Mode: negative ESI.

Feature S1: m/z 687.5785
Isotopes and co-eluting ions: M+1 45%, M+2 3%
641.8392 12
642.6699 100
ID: Reads as inorganic or metal-containing ion. Retention 6272 s. CE 35.

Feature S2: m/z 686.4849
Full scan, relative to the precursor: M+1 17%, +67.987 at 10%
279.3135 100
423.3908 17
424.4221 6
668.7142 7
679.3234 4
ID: Ion formula probably C38H70O8P-. The selected precursor is its M+1 isotope peak. Retention 6285 s. CE 35.

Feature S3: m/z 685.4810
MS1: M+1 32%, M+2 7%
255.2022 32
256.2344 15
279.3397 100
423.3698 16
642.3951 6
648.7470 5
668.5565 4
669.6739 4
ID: Ion formula probably C38H70O8P-. A better scan would help confirm this. Some main peaks are unassigned, so the spectrum may be mixed. Retention 6288 s. CE 35.

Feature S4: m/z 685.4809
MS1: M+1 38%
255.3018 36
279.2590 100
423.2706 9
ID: Ion formula probably C38H70O8P-. A better scan would help confirm this. Some main peaks are unassigned, so the spectrum may be mixed. Retention 6294 s. CE 35.

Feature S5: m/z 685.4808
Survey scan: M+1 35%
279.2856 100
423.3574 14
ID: Ion formula probably C38H70O8P-. A better scan would help confirm this. Some main peaks are unassigned, so the spectrum may be mixed. Retention 6297 s. CE 35.

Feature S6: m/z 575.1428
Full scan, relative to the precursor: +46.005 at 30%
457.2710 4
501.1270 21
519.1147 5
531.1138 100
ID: Formula candidates: C27H27O14- 0.34. Retention 6307 s. CE 35.

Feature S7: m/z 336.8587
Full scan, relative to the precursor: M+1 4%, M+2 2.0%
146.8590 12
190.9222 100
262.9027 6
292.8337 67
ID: Reads as inorganic or metal-containing ion. A better scan would help confirm this. Retention 6310 s. CE 35.

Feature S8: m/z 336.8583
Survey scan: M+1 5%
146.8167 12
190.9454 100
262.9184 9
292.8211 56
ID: Reads as inorganic or metal-containing ion. A better scan would help confirm this. Retention 6314 s. CE 35.

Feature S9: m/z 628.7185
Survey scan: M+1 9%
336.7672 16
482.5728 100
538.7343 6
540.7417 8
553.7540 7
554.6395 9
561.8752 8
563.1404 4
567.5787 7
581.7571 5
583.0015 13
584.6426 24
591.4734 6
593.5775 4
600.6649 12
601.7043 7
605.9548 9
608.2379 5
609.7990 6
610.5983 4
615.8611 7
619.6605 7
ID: Reads as inorganic or metal-containing ion. Retention 6315 s. CE 35.

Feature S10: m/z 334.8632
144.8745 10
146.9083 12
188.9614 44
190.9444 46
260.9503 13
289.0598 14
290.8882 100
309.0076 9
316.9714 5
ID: Reads as inorganic or metal-containing ion. Retention 6316 s. CE 35.

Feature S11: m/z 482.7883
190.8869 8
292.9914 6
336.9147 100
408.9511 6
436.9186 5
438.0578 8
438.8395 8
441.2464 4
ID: Reads as inorganic or metal-containing ion. Retention 6317 s. CE 35.

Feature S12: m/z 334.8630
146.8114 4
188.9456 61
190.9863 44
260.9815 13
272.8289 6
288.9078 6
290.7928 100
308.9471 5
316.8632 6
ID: Reads as inorganic or metal-containing ion. Retention 6318 s. CE 35.

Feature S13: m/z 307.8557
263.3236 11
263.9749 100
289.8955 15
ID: Reads as inorganic or metal-containing ion. Retention 6325 s. CE 35.

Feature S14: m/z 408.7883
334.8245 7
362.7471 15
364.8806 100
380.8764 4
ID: Reads as inorganic or metal-containing ion. Retention 6326 s. CE 35.

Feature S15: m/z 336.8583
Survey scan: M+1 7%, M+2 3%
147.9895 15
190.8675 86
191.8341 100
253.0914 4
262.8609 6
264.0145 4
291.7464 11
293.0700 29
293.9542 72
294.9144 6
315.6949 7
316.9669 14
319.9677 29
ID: Reads as inorganic or metal-containing ion. Retention 6326 s. CE 35.

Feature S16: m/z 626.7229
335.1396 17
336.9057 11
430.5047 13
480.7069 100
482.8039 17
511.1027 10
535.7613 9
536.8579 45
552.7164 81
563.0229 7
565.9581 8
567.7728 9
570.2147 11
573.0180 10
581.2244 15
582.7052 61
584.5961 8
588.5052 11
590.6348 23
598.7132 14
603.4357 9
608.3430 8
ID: Reads as inorganic or metal-containing ion. Retention 6330 s. CE 35.

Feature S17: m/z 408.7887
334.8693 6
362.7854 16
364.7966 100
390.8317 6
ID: Reads as inorganic or metal-containing ion. Retention 6331 s. CE 35.

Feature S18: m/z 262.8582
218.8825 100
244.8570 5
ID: Reads as inorganic or metal-containing ion. Retention 6332 s. CE 35.

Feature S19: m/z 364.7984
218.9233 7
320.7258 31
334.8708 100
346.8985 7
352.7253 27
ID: Reads as inorganic or metal-containing ion. Retention 6332 s. CE 35.

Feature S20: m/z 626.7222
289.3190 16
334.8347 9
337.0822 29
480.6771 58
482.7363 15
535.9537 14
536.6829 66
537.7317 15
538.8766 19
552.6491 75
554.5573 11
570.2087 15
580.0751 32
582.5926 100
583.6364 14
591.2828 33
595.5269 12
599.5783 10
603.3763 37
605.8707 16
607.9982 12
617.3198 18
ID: Reads as inorganic or metal-containing ion. Retention 6333 s. CE 35.

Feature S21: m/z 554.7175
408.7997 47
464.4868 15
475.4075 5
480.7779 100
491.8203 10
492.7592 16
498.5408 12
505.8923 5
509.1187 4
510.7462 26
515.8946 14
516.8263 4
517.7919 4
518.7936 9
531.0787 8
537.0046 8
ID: Reads as inorganic or metal-containing ion. Retention 6334 s. CE 35.

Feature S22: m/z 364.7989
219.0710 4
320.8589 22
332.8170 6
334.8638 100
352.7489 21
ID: Reads as inorganic or metal-containing ion. Retention 6335 s. CE 35.

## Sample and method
Listed for the study as a whole: Petroselinum crispum, blank sample
Instrument: LTQ-FT (Thermo Fisher Scientific)
Sample: cultivar: Paramount; treatment: cultivation shelf grown; tissue: root; organism: Petroselinum crispum
Title: LC-MS analysis of parsley
